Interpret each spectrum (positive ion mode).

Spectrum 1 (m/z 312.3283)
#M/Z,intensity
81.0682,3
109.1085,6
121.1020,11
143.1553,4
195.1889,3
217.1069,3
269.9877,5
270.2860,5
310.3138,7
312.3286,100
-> Best ion formula, uncertain: C20H42NO+. A better scan would help confirm this. RT 12.3 min.

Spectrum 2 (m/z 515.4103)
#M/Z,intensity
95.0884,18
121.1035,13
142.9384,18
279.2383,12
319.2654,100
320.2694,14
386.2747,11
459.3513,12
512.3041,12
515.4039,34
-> Best ion formula, uncertain: C33H55O4+. RT 12.3 min.
Peak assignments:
  459.3513 = C29H47O4+ loss of C4H8
  319.2654 = C21H35O2+ loss of C12H20O2

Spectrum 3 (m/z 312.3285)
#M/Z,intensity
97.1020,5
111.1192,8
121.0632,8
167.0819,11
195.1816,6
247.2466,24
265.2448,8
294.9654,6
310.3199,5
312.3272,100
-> Best ion formula, uncertain: C20H42NO+. A better scan would help confirm this. RT 12.3 min.

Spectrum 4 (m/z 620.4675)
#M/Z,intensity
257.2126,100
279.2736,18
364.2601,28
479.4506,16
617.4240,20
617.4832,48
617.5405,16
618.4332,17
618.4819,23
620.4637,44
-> A weak lead: PE O-28:1, C33H66NO7P, [M+H]+. RT 12.3 min.

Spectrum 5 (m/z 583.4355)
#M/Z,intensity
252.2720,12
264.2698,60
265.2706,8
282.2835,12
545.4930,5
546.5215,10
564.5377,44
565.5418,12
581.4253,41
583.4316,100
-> No confident match or formula. RT 12.4 min.

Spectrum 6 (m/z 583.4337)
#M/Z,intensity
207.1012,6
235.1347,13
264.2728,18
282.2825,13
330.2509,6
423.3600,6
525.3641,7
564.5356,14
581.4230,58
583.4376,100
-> Best ion formula, uncertain: C37H59O5+. A better scan would help confirm this. RT 12.4 min.

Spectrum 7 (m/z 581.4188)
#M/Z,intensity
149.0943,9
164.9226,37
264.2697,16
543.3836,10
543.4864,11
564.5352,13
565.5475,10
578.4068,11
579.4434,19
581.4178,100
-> Unassigned. RT 12.4 min.

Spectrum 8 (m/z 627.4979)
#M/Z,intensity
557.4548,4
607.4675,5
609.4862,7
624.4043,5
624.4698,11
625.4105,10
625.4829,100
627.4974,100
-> Best ion formula, uncertain: C40H67O5+. A better scan would help confirm this. RT 12.4 min.

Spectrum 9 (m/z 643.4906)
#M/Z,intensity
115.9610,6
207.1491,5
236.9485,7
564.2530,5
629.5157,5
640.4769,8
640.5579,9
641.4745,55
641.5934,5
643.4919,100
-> Best ion formula, uncertain: C38H68NaO6+. A better scan would help confirm this. RT 12.5 min.

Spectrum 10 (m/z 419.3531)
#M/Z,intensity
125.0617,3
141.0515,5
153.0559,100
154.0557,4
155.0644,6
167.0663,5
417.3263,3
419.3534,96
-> Best ion formula, uncertain: C27H47O3+. A better scan would help confirm this. RT 12.5 min.
Peak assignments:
  419.3534 = C27H47O3+ (precursor)
  153.0559 = C8H9O3+

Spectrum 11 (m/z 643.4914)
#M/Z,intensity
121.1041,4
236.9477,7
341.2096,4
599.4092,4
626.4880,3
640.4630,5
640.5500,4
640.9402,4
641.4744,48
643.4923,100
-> Best ion formula, uncertain: C38H68NaO6+. A better scan would help confirm this. RT 12.5 min.

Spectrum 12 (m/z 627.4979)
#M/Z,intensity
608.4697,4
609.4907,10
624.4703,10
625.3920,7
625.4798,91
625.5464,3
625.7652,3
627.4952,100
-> Best ion formula, uncertain: C38H68NaO5+. Another ion of the same compound would help confirm this. RT 12.5 min.

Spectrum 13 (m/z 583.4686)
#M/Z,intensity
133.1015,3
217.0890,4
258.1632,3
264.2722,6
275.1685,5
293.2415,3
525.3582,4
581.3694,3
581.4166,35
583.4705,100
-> Best ion formula, uncertain: C36H64NaO4+. Another ion of the same compound would help confirm this. RT 12.5 min.

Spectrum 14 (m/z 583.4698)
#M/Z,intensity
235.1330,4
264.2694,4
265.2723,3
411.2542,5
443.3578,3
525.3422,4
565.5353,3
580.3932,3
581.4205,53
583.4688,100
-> Best ion formula, uncertain: C36H64NaO4+. Another ion of the same compound would help confirm this. RT 12.5 min.

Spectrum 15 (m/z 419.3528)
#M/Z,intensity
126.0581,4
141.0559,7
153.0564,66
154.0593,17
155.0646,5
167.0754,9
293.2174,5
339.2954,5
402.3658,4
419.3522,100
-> Best ion formula, uncertain: C27H47O3+. A better scan would help confirm this. RT 12.5 min.
Peak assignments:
  419.3522 = C27H47O3+ (precursor)
  153.0564 = C8H9O3+
  141.0559 = C7H9O3+

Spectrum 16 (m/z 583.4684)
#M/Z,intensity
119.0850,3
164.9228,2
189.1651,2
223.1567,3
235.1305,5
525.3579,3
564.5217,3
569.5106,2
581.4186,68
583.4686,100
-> Best ion formula, uncertain: C36H64NaO4+. Another ion of the same compound would help confirm this. RT 12.5 min.

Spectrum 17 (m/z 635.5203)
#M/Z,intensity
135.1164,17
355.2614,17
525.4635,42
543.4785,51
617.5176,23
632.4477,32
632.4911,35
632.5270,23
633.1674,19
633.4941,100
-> Not annotated. RT 12.6 min.

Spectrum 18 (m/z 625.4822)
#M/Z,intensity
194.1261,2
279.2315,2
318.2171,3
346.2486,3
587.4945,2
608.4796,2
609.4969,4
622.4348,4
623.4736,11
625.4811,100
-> Best ion formula, uncertain: C38H66NaO5+. Another ion of the same compound would help confirm this. RT 12.6 min.

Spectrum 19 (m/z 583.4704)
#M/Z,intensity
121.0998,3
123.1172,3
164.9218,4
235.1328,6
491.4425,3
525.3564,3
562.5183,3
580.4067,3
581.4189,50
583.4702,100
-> Best ion formula, uncertain: C36H64NaO4+. Another ion of the same compound would help confirm this. RT 12.6 min.

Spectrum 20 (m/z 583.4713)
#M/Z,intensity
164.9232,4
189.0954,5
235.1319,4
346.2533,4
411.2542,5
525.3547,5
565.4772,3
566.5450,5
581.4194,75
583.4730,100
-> Best ion formula, uncertain: C36H64NaO4+. Another ion of the same compound would help confirm this. RT 12.6 min.

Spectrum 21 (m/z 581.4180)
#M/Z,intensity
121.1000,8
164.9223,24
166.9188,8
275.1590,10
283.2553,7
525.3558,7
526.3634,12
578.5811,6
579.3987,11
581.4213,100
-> Mass differences fit C4H8 to 525.3558. RT 12.6 min.

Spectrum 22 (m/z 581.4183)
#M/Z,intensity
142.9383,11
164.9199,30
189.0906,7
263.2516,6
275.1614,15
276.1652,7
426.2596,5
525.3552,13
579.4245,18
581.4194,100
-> Mass differences fit C4H8 to 525.3552. RT 12.6 min.

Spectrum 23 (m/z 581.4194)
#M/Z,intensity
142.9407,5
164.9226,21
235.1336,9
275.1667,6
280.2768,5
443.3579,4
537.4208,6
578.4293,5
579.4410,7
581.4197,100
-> Not annotated. RT 12.6 min.

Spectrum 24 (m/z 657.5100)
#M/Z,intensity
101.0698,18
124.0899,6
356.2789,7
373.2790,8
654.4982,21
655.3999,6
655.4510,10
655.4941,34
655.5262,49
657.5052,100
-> No annotation. RT 12.7 min.

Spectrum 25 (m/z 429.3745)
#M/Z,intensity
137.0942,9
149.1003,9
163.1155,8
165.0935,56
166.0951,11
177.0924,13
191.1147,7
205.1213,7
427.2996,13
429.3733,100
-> Ion formula C29H49O2+; adduct and structure open. RT 12.7 min.

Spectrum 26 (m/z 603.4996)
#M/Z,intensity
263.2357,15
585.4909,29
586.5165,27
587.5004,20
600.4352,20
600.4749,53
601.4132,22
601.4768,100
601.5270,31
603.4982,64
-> Best ion formula, uncertain: C38H67O5+. RT 12.8 min.

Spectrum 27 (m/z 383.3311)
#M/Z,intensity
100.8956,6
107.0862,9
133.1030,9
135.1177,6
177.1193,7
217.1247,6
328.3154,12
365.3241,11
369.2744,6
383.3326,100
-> Best ion formula, uncertain: C27H43O+. RT 12.8 min.

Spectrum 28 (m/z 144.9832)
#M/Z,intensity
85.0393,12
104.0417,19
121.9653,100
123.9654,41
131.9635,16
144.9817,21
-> Reads as inorganic or metal-containing ion. RT 12.8 min.

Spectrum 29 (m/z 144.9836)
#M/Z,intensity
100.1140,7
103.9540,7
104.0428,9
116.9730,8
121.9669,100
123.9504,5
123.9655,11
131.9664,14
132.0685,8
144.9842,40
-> Reads as inorganic or metal-containing ion. RT 12.8 min.

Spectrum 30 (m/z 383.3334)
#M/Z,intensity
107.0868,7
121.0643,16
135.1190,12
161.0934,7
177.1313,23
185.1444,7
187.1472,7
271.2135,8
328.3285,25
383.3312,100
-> Best ion formula, uncertain: C27H43O+. A better scan would help confirm this. RT 12.8 min.

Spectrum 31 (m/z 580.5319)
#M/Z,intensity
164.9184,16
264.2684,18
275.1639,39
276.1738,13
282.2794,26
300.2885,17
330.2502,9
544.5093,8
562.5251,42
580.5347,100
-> C36H70NO4+; most likely C36H69NO4 as [M+H]+. No structure assigned. RT 12.8 min.

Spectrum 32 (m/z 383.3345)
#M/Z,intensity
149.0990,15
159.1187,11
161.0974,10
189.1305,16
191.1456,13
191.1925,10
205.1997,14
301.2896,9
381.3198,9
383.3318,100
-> Best ion formula, uncertain: C27H43O+. A better scan would help confirm this. RT 12.8 min.

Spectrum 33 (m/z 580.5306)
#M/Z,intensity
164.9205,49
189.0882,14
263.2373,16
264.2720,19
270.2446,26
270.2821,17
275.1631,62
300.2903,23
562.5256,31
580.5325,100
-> Best ion formula, uncertain: C36H70NO4+. RT 12.9 min.

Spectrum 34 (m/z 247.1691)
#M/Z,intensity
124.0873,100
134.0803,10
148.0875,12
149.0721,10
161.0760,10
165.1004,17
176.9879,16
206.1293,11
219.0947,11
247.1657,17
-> The ion at 124.0873 would be the monomer if this is a proton-bound dimer. Fragments with one fitting formula: 148.0875 C8H10N3+. RT 12.9 min.

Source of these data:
Species: Mus musculus
Instrument: maXis
Study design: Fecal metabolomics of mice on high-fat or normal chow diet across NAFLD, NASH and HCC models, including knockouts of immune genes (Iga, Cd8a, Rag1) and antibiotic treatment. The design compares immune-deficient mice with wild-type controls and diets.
This injection: material: feces; extract: ethanol-water (9:1); treatment: high-fat diet; antibiotics: none; strain: C57Bl/6; genotype: Rag1 knockout; method: reverse phase C18, ESI positive, maXis Impact HD; time: 11 months; health: NASH, obese, no b or t cells
Project: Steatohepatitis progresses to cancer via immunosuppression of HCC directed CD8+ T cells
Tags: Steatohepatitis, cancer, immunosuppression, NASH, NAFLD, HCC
